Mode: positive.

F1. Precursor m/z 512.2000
# S 20-100%
70.0655 [C4H8N+],72.0811 [C4H10N+],84.0809 [C5H10N+],86.0965 [C5H12N+],120.0804 [C8H10N+],140.0701 [C7H10NO2+],287.1381 [C16H19N2O3+],327.1331 [C18H19N2O4+]
# M 5-20%
84.0445 [C4H6NO+],110.0711 [C5H8N3+],116.0705 [C5H10NO2+],130.0863 [C6H12NO2+],136.0755 [C8H10NO+],148.0759 [C9H10NO+],159.1131 [C7H15N2O2+],173.1284 [C8H17N2O2+],187.1444 [C9H19N2O2+],353.1133 [C19H17N2O5+]
Assignment: Ion formula probably C26H30N3O8+. A better scan would help confirm this. Confidence 0.73. Retention time: 2.4 min.

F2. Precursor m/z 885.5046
# S 20-100%
70.0655 [C4H8N+],72.0811 [C4H10N+],86.0965 [C5H12N+],169.1334 [C9H17N2O+],185.0921 [C8H13N2O3+],185.1289 [C9H17N2O2+],187.1435 [C9H19N2O2+],197.1283 [C10H17N2O2+],204.0977,280.1648,298.1758
# M 5-20%
157.0975 [C7H13N2O2+],157.1338 [C8H17N2O+],187.0715,215.1388 [C10H19N2O3+],254.1501 [C12H20N3O3+],266.1495 [C13H20N3O3+],284.1601
Assignment: Ion formula probably C39H69N10O13+. This ion alone may not settle the call. Confidence 0.83. Retention time: 2.5 min.

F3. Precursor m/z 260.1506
# S 20-100%
260.1503 [C12H22NO5+ precursor]
# M 5-20%
86.0966,121.0647 [C8H9O+],172.0615 [C7H10NO4+ (loss of C5H12O)],187.1113,205.1224,241.1431
# W 0-5%
70.0654,81.0699 [C6H9+],84.0809,107.0491 [C7H7O+],146.1175,159.1168,177.1274,195.1376,197.1170 [C11H17O3+ (loss of CH5NO2)],206.1255,223.1324
Assignment: Ion formula probably C12H22NO5+. A better scan would help confirm this. Confidence 0.60. Retention time: 2.6 min.

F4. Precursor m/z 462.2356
# S 20-100%
70.0655 [C4H8N+],72.0810 [C4H10N+],86.0965 [C5H12N+],118.0865 [C5H12NO2+],462.2350 [C25H33N3NaO4+ precursor]
# M 5-20%
84.0809 [C5H10N+],110.0717 [C5H8N3+],116.0705 [C5H10NO2+],120.0808 [C8H10N+],130.0861 [C6H12NO2+],136.0757 [C8H10NO+],140.0684 [C5H11NNaO2+],156.0768 [C6H10N3O2+]
# W 0-5%
74.0603 [C3H8NO+],84.0444 [C4H6NO+],102.0550 [C4H8NO2+],129.1019 [C6H13N2O+],143.1183 [C7H15N2O+]
Assignment: Likely formula C25H33N3O4 ([M+Na]+, ion C25H33N3NaO4+). This ion alone may not settle the call. Confidence 0.81. Retention time: 2.5 min.

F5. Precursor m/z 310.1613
# S 20-100%
81.0701 [C6H9+],109.0647 [C7H9O+],292.1514 [C14H23NNaO4+ (loss of H2O)],310.1618 [C14H25NNaO5+ precursor]
# M 5-20%
57.0340 [C3H5O+],67.0546 [C5H7+],70.0654 [C4H8N+],84.0809 [C5H10N+],93.0700 [C7H9+],95.0857 [C7H11+],99.0804 [C6H11O+],107.0855 [C8H11+],111.0803 [C7H11O+],123.0802 [C8H11O+],131.0858 [C10H11+],273.1841,291.1956,293.1540
Assignment: Likely formula C14H25NO5 ([M+Na]+, ion C14H25NNaO5+). This ion alone may not settle the call. Confidence 0.89. Retention time: 2.6 min.

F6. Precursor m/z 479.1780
# S 20-100%
70.0655 [C4H8N+],72.0810 [C4H10N+],84.0810 [C5H10N+],86.0965 [C5H12N+],110.0712,120.0810 [C8H10N+],156.0769,479.1779 [C24H28N2NaO7+ precursor]
# M 5-20%
84.0443 [C4H6NO+],102.0552 [C4H8NO2+],116.0707 [C5H10NO2+],136.0752 [C8H10NO+],150.0580,203.0704 [C12H11O3+],233.1642 [C14H21N2O+],419.1348 [C22H22NNaO6+•],434.2670,461.1700 [C24H26N2NaO6+ (loss of H2O)]
Assignment: Ion formula probably C24H28N2NaO7+. This ion alone may not settle the call. Confidence 0.60. Retention time: 2.5 min.

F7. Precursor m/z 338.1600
# S 20-100%
70.0653 [C4H8N+],84.0807 [C5H10N+],86.0964 [C5H12N+],93.0698 [C7H9+],126.0219,137.0459,149.1326 [C11H17+],208.0605 [C10H10NO4+]
# M 5-20%
67.0546 [C5H7+],69.0702 [C5H9+],79.0546 [C6H7+],81.0699 [C6H9+],99.0803 [C6H11O+],107.0856 [C8H11+],116.0705 [C5H10NO2+],120.0810 [C8H10N+],177.1275 [C12H17O+],226.0715 [C10H12NO5+]
Assignment: Ion formula probably C17H24NO6+. This spectrum alone may not be enough to confirm it. Confidence 0.64. Retention time: 2.6 min.

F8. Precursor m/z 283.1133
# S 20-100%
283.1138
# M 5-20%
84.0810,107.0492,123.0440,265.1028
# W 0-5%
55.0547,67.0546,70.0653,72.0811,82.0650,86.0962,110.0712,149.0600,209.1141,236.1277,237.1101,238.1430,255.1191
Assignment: Mass differences fit H2O to 265.1028, CO to 255.1191, C2H2O3 to 209.1141. Low-mass fragments fit 84.0810 C5H10N+, 82.0650 C5H8N+, 72.0811 C4H10N+, 70.0653 C4H8N+, 67.0546 C5H7+, 55.0547 C4H7+. Retention time: 2.6 min.

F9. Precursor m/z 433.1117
# S 20-100%
86.0965 [C5H12N+],88.0393 [C3H6NO2+],136.0757 [C8H10NO+],271.0597
# M 5-20%
70.0655 [C4H8N+],72.0811 [C4H10N+],84.0809 [C5H10N+],87.0998,129.1020 [C6H13N2O+],130.0863 [C6H12NO2+],147.1127 [C6H15N2O2+],187.1075 [C8H15N2O3+],215.1029,249.1592 [C14H21N2O2+],272.0631,279.0975,311.2032,329.2161
Assignment: Ion formula probably C17H22KN4O7+. Confidence 0.66. Retention time: 2.6 min.

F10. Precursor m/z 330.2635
# S 20-100%
330.2632 [C18H36NO4+ precursor]
# M 5-20%
70.0654 [C4H8N+],84.0810 [C5H10N+],86.0964 [C5H12N+],110.0714,117.0366,120.0808 [C8H10N+],200.1643 [C11H22NO2+],293.1250,294.2419 [C18H32NO2+ (loss of 2 H2O)],312.2526 [C18H34NO3+ (loss of H2O)]
# W 0-5%
87.0553,95.0853 [C7H11+],107.0489 [C7H7O+],149.0596 [C9H9O2+],295.2452,313.2543,314.1323
Assignment: Likely formula C18H35NO4 ([M+H]+, ion C18H36NO4+). Confidence 0.85. Retention time: 2.5 min.
Chance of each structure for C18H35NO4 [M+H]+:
- CC1NC(CCCCCCCCCC(O)CC(=O)O)CCC1O, p=0.07
- CC(O)C1CCC(CCCCCCCCCC(O)CC(=O)O)N1, p=0.04
- none of these, p=0.89

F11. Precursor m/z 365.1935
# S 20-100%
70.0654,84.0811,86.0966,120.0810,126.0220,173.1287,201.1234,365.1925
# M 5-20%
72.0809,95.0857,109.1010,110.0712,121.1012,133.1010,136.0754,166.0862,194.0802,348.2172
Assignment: Low-mass fragments fit 133.1010 C10H13+, 121.1012 C9H13+, 120.0810 C8H10N+, 109.1010 C8H13+, 95.0857 C7H11+, 86.0966 C5H12N+, 84.0811 C5H10N+, 72.0809 C4H10N+, 70.0654 C4H8N+. Retention time: 2.4 min.

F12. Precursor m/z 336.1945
# S 20-100%
70.0654 [C4H8N+],86.0965 [C5H12N+],120.0808 [C8H10N+],136.0616,143.1179 [C7H15N2O+],166.0862 [C9H12NO2+]
# M 5-20%
72.0811 [C4H10N+],75.0555 [C2H7N2O+],84.0809 [C5H10N+],93.0698 [C7H9+],99.0440 [C5H7O2+],139.1114 [C9H15O+],144.1210,171.1128 [C8H15N2O2+],247.1323 [C15H19O3+ (loss of C2H7N3O)],265.1428 [C15H21O4+ (loss of C2H5N3)],278.1125 [C13H16N3O4+ (loss of C4H10)],293.2214
Assignment: Tentatively Gly-Leu-Phe, CC(C)CC(NC(=O)CN)C(=O)NC(Cc1ccccc1)C(=O)O or a related isomer (C17H25N3O4, [M+H]+). Confidence 0.51. Retention time: 2.5 min.
Chance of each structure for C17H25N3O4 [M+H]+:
- Gly-Ile-Phe, CCC(C)C(NC(=O)CN)C(=O)NC(Cc1ccccc1)C(=O)O, p=0.23
- Gly-Leu-Phe, CC(C)CC(NC(=O)CN)C(=O)NC(Cc1ccccc1)C(=O)O, p=0.13
- none of these, p=0.64

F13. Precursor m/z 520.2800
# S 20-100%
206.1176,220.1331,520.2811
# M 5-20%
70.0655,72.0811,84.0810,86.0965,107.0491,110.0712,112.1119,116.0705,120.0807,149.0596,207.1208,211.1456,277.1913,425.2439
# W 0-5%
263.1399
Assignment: Low-mass fragments fit 120.0807 C8H10N+, 116.0705 C5H10NO2+, 112.1119 C7H14N+, 86.0965 C5H12N+, 84.0810 C5H10N+, 72.0811 C4H10N+, 70.0655 C4H8N+. Retention time: 2.5 min.

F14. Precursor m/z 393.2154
# S 20-100%
84.0809 [C5H10N+],86.0965 [C5H12N+],120.0808 [C8H10N+],201.1233 [C9H17N2O3+],234.1236 [C12H16N3O2+]
# M 5-20%
70.0654 [C4H8N+],72.0811 [C4H10N+],121.0840,130.0649 [C9H8N+],130.0860 [C6H12NO2+],149.0236 [C8H5O3+],150.0267,175.0861 [C10H11N2O+],217.0977 [C12H13N2O2+],223.1084 [C11H15N2O3+],230.1391 [C11H20NO4+],262.1183 [C13H16N3O3+],264.1959 [C16H26NO2+]
Assignment: Tentatively Asn-Phe-Leu, CC(C)CC(NC(=O)C(Cc1ccccc1)NC(=O)C(N)CC(N)=O)C(=O)O or a related isomer (C19H28N4O5, [M+H]+). Likely class: Polypeptides. Confidence 0.52. Retention time: 2.5 min.
Chance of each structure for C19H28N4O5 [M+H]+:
- Asn-Phe-Leu, CC(C)CC(NC(=O)C(Cc1ccccc1)NC(=O)C(N)CC(N)=O)C(=O)O, p=0.32
- Asn-Phe-Ile, CCC(C)C(NC(=O)C(Cc1ccccc1)NC(=O)C(N)CC(N)=O)C(=O)O, p=0.09
- none of these, p=0.59

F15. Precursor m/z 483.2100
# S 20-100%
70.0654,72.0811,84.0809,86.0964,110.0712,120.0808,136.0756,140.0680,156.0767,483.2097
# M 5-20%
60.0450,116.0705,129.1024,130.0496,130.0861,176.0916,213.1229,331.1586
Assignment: Low-mass fragments fit 130.0496 C5H8NO3+, 120.0808 C8H10N+, 116.0705 C5H10NO2+, 86.0964 C5H12N+, 84.0809 C5H10N+, 72.0811 C4H10N+, 70.0654 C4H8N+, 60.0450 C2H6NO+. Retention time: 2.5 min.

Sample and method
Organism: Mus musculus
Mass spectrometer: Q Exactive
Preparation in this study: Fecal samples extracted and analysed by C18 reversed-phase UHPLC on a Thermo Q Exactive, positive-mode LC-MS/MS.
This injection: latitude and longitude as deposited: 42.06 N, 87.67 W; material: feces; method: C18 RP UHPLC, Q Exactive, positive mode; treatment: control (no sleep disruption); medium: regular chow diet; time: before sleep disruption; strain: C57BL/6N
Data set: ONR MouseStudy
Repository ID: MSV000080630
